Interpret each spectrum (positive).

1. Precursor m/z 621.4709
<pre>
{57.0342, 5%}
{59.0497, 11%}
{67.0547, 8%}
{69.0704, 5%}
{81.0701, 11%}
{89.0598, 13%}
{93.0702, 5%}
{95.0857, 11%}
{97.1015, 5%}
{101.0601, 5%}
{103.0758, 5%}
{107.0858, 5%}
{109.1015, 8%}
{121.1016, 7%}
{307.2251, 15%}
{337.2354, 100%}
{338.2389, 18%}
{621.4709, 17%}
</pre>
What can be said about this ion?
Ion formula probably C35H66NaO7+. Retention 6.6 min.
Peaks: 57.0342 = C3H5O+; 59.0497 = C3H7O+; 67.0547 = C5H7+; 69.0704 = C5H9+; 81.0701 = C6H9+; 93.0702 = C7H9+; 95.0857 = C7H11+; 97.1015 = C7H13+; 101.0601 = C5H9O2+; 103.0758 = C5H11O2+; 107.0858 = C8H11+; 109.1015 = C8H13+; 307.2251 = C17H32NaO3+; 337.2354 = C18H34NaO4+; 621.4709 = C35H66NaO7+ (precursor)

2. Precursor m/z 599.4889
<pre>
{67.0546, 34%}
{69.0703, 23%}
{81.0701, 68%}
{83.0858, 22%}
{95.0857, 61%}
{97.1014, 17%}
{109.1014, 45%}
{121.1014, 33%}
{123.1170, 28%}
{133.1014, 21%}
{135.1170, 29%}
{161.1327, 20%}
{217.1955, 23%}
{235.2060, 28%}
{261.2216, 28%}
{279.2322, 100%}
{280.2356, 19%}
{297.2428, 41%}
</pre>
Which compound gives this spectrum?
Ion formula probably C35H67O7+. Retention 6.6 min.
Peaks: 67.0546 = C5H7+; 69.0703 = C5H9+; 81.0701 = C6H9+; 83.0858 = C6H11+; 95.0857 = C7H11+; 97.1014 = C7H13+; 109.1014 = C8H13+; 123.1170 = C9H15+; 133.1014 = C10H13+; 135.1170 = C10H15+; 161.1327 = C12H17+; 217.1955 = C16H25+; 235.2060 = C16H27O+; 261.2216 = C18H29O+; 279.2322 = C18H31O2+; 297.2428 = C18H33O3+

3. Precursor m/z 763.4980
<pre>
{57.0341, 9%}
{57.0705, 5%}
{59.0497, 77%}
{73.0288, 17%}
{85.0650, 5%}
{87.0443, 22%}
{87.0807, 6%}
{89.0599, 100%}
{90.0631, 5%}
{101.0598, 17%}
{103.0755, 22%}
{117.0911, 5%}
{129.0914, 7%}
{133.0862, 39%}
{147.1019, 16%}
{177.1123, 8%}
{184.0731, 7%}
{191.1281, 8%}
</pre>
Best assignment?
Likely formula C42H68N4O7 ([M+Na]+, ion C42H68N4NaO7+). Another ion of the same compound would help confirm this. Confidence 0.71. Retention 6.6 min.
Peaks: 57.0341 = C3H5O+; 57.0705 = C4H9+; 59.0497 = C3H7O+; 73.0288 = C3H5O2+; 85.0650 = C5H9O+; 87.0443 = C4H7O2+; 87.0807 = C5H11O+; 101.0598 = C5H9O2+; 103.0755 = C5H11O2+; 117.0911 = C6H13O2+; 129.0914 = C7H13O2+; 147.1019 = C7H15O3+; 184.0731 = C10H11NNaO+; 191.1281 = C9H19O4+

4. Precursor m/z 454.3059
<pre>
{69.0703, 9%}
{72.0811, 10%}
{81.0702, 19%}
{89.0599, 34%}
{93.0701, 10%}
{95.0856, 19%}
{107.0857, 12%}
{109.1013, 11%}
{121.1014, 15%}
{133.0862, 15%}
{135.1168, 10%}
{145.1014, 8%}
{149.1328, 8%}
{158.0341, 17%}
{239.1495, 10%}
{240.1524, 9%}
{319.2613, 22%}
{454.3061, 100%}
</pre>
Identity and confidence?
Fragments with one fitting formula: 149.1328 C11H17+, 145.1014 C11H13+, 135.1168 C10H15+, 133.0862 C6H13O3+, 109.1013 C8H13+, 107.0857 C8H11+, 95.0856 C7H11+, 93.0701 C7H9+, 89.0599 C4H9O2+, 81.0702 C6H9+, 72.0811 C4H10N+, 69.0703 C5H9+. Often a marker: 133.0862 (polyethylene glycol unit), 89.0599 (polyethylene glycol unit); isomers are possible. Retention 6.6 min.

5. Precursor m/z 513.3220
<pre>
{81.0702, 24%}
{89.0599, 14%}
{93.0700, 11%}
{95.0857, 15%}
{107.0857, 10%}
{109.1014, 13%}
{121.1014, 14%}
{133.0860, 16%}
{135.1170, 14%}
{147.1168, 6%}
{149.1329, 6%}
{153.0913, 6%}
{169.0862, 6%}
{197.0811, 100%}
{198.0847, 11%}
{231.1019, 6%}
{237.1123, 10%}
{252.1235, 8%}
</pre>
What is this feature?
Likely formula C31H44O6 ([M+H]+, ion C31H45O6+). Confidence 0.75. Retention 6.6 min.
Peaks: 81.0702 = C6H9+; 93.0700 = C7H9+; 95.0857 = C7H11+; 107.0857 = C8H11+; 109.1014 = C8H13+; 135.1170 = C10H15+; 147.1168 = C11H15+; 149.1329 = C11H17+; 153.0913 = C9H13O2+; 169.0862 = C9H13O3+; 197.0811 = C10H13O4+; 231.1019 = C14H15O3+; 237.1123 = C13H17O4+

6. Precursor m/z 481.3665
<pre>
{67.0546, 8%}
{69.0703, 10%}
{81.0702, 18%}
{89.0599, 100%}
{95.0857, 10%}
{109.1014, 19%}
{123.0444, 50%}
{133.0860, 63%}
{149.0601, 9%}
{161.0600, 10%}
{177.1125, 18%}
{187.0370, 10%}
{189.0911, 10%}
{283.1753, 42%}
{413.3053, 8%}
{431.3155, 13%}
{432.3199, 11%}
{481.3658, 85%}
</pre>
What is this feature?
Ion formula probably C30H50NaO3+. Confidence 0.59. Retention 6.6 min.
Chance of each structure for C30H50O3 [M+Na]+: henicosyl 3-(4-hydroxyphenyl)prop-2-enoate, CCCCCCCCCCCCCCCCCCCCCOC(=O)C=Cc1ccc(O)cc1 37%; CC(=O)Oc1cc(C)c2c(c1C)CCC(C)(CCCC(C)CCCC(C)CCCC(C)C)O2 9%; not listed 54%
Peaks: 67.0546 = C5H7+; 69.0703 = C5H9+; 81.0702 = C6H9+; 95.0857 = C7H11+; 109.1014 = C8H13+; 123.0444 = C7H7O2+; 149.0601 = C9H9O2+; 161.0600 = C10H9O2+; 187.0370 = C9H8NaO3+; 189.0911 = C12H13O2+; 481.3658 = C30H50NaO3+ (precursor)

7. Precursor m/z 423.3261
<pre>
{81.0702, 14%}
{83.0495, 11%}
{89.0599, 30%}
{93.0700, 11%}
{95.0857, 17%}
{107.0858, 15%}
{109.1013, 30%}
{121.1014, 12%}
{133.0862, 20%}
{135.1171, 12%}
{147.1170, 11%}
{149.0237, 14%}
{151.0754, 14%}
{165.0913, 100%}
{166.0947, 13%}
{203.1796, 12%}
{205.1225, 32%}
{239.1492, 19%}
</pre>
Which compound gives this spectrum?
Likely formula C29H42O2 ([M+H]+, ion C29H43O2+). Likely class: Prenol lipids. Confidence 0.77. Retention 6.6 min.
Chance of each structure: Vatiquinone, CC(C)=CCCC(C)=CCCC(C)=CCCC(C)(O)CCC1=C(C)C(=O)C(C)=C(C)C1=O as [M+H-H2O]+ 7%; CC(C)=CCCC(C)=CC=CC(C)=CCCC1(C)CCc2c(C)c(O)c(C)c(C)c2O1 as [M+H]+ 4%; not listed 89%
Peaks: 81.0702 = C6H9+; 83.0495 = C5H7O+; 93.0700 = C7H9+; 95.0857 = C7H11+; 107.0858 = C8H11+; 109.1013 = C8H13+; 135.1171 = C10H15+; 147.1170 = C11H15+; 151.0754 = C9H11O2+; 165.0913 = C10H13O2+; 203.1796 = C15H23+; 205.1225 = C13H17O2+

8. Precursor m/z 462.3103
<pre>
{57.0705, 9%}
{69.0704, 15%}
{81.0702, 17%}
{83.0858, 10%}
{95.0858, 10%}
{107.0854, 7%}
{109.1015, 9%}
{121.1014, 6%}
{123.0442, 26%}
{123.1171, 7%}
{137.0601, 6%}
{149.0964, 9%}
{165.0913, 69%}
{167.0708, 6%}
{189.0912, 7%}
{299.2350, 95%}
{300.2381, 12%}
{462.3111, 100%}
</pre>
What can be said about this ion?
Fragments with one fitting formula: 167.0708 C9H11O3+, 165.0913 C10H13O2+, 149.0964 C10H13O+, 137.0601 C8H9O2+, 123.1171 C9H15+, 123.0442 C7H7O2+, 109.1015 C8H13+, 107.0854 C8H11+, 95.0858 C7H11+, 83.0858 C6H11+, 81.0702 C6H9+, 69.0704 C5H9+, 57.0705 C4H9+. Retention 6.6 min.

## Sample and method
Organism: Mus musculus
MS platform: Q Exactive
Study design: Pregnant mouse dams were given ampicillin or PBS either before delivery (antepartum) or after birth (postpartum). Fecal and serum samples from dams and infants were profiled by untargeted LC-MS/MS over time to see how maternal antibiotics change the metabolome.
Material: feces
Method: C18 positive mode DDA Q Exactive
Study: Maternal Infant Mouse Antibiotics
Tags: antibiotics, milk
